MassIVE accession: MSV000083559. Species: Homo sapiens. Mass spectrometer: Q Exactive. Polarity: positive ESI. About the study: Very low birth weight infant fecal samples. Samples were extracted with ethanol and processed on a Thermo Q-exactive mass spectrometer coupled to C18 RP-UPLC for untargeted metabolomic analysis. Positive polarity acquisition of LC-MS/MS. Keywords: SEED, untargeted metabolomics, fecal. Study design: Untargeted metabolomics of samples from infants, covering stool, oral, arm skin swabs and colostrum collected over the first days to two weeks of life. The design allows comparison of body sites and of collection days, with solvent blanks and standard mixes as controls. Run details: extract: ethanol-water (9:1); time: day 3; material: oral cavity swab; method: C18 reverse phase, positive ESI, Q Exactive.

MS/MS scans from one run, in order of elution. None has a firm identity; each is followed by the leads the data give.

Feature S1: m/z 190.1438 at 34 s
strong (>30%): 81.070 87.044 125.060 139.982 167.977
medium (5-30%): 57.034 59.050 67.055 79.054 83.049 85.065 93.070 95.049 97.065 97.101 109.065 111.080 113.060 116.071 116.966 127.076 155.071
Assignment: Ion C9H20NO3+, likely [M+NH4]+ of C9H16O3; structure open.

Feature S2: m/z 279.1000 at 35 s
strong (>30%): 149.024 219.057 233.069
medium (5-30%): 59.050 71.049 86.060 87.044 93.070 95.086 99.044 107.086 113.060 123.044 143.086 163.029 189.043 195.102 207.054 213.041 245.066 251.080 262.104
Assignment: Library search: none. Formula: undetermined. By mass alone: 113.060 C6H9O2+, 107.086 C8H11+, 95.086 C7H11+, 93.070 C7H9+, 87.044 C4H7O2+, 86.060 C4H8NO+, 71.049 C4H7O+, 59.050 C3H7O+.

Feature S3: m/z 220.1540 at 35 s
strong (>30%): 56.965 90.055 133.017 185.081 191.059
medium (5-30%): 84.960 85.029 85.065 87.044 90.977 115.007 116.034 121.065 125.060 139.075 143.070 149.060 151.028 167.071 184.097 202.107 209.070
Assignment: The ion is C10H22NO4+. A better scan would help confirm this. Much of the strong signal is not assigned to this ion.

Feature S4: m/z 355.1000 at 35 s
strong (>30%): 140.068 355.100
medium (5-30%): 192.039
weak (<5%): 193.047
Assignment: Ion C14H20NaO9+, likely [M+Na]+ of C14H20O9; structure open. Much of the strong signal is not assigned to this ion.

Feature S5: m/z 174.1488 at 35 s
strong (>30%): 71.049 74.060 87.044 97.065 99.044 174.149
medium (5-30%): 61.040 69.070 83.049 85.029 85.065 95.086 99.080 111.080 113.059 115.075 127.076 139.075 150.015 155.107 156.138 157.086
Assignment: The ion is C9H20NO2+.

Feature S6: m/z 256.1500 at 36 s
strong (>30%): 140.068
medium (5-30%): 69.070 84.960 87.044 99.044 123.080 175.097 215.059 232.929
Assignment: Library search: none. Formula: undetermined. By mass alone: 69.070 C5H9+.

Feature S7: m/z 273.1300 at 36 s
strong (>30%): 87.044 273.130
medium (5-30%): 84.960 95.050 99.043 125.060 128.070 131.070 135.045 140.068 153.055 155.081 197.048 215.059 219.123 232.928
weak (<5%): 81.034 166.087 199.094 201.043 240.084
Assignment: Ion C11H22NaO6+, likely [M+Na]+ of C11H22O6; structure open. A better scan would help confirm this.

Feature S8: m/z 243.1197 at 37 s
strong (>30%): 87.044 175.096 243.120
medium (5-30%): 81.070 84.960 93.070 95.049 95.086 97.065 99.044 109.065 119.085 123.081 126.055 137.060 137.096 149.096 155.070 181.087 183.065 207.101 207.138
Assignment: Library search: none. Formula: undetermined. By mass alone: 119.085 C9H11+, 93.070 C7H9+, 87.044 C4H7O2+, 81.070 C6H9+.

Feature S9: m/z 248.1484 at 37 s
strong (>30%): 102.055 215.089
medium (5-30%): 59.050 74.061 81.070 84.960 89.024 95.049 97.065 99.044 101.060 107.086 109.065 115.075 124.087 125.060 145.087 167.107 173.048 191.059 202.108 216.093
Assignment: Tentative composition C11H22NO5+. A better scan would help confirm this. Much of the strong signal is not assigned to this ion.

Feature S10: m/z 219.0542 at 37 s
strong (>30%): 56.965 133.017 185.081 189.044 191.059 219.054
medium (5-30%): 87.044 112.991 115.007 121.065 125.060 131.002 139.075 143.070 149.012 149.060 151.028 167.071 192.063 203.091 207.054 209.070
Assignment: Probably not a sample metabolite as such: calcium adduct ion, CaC7H15O5+. A better scan would help confirm this.

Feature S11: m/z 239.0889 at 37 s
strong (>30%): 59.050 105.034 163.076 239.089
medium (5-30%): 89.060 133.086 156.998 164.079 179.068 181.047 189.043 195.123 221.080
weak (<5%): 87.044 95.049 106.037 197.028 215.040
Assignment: Tentative composition C10H16NaO5+. A better scan would help confirm this.

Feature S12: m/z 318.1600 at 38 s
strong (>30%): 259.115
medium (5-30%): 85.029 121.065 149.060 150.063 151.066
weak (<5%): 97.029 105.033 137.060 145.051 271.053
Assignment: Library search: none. Formula: undetermined. By mass alone: 121.065 C8H9O+, 85.029 C4H5O2+.

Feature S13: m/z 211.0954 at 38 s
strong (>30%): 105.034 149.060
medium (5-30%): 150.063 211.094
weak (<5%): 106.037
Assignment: [M+H]+ of C11H14O4; a weak lead is 2-(2-Hydroxyethoxy)ethyl benzoate, O=C(OCCOCCO)c1ccccc1 or something close to it. Likely class: Benzene and substituted derivatives.
Possible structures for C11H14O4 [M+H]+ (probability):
- 44% 2-(2-Hydroxyethoxy)ethyl benzoate, O=C(OCCOCCO)c1ccccc1
- 56% something else

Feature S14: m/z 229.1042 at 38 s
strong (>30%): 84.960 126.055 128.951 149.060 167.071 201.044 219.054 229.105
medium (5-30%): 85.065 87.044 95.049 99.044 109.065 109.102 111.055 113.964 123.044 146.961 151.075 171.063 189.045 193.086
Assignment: Tentative composition C9H18NaO5+.

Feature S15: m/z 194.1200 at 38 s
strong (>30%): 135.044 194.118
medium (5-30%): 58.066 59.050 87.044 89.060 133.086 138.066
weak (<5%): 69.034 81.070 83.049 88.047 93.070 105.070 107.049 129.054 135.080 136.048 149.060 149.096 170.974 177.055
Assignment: Ion C11H16NO2+, likely [M+H]+ of C11H15NO2; structure open.

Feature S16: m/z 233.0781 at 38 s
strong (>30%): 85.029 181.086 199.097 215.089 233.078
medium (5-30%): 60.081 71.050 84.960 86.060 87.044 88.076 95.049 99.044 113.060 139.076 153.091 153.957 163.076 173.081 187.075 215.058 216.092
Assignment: Tentative composition C11H14NaO4+. This spectrum alone may not be enough to confirm it.

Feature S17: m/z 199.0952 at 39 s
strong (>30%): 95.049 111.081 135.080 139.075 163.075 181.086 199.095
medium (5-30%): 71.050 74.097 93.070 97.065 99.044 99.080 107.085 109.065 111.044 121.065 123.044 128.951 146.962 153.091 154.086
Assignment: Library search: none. Formula: undetermined. Losses from the precursor: H2O to 181.086, CH2O2 + H2O to 135.080. By mass alone: 135.080 C9H11O+, 123.044 C7H7O2+, 121.065 C8H9O+, 111.081 C7H11O+, 109.065 C7H9O+, 99.044 C5H7O2+, 95.049 C6H7O+, 93.070 C7H9+.

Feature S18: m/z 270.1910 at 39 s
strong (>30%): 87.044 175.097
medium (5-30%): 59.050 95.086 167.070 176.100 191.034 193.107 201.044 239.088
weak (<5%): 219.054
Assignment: Tentative composition C11H28NO6+.

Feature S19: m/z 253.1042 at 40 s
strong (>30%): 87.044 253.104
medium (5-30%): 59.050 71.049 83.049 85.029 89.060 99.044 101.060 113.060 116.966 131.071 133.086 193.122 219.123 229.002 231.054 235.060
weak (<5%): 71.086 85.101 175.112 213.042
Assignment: Tentative composition C11H18NaO5+. A better scan would help confirm this.

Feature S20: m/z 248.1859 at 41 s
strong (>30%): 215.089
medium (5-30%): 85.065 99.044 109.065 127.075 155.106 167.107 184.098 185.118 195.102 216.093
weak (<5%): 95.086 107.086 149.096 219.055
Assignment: Ion C12H26NO4+, likely [M+NH4]+ of C12H22O4; structure open. Much of the strong signal is not assigned to this ion.

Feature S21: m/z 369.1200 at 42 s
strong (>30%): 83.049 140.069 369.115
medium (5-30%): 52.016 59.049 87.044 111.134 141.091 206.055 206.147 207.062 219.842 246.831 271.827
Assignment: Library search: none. Formula: undetermined. By mass alone: 87.044 C4H7O2+, 83.049 C5H7O+, 59.049 C3H7O+.

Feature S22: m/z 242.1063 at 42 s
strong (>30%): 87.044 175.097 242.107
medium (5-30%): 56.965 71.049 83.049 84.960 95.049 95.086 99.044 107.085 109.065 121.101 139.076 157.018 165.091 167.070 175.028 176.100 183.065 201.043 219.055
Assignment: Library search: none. Formula: undetermined. By mass alone: 121.101 C9H13+, 109.065 C7H9O+, 107.085 C8H11+, 95.086 C7H11+, 95.049 C6H7O+, 83.049 C5H7O+, 71.049 C4H7O+.
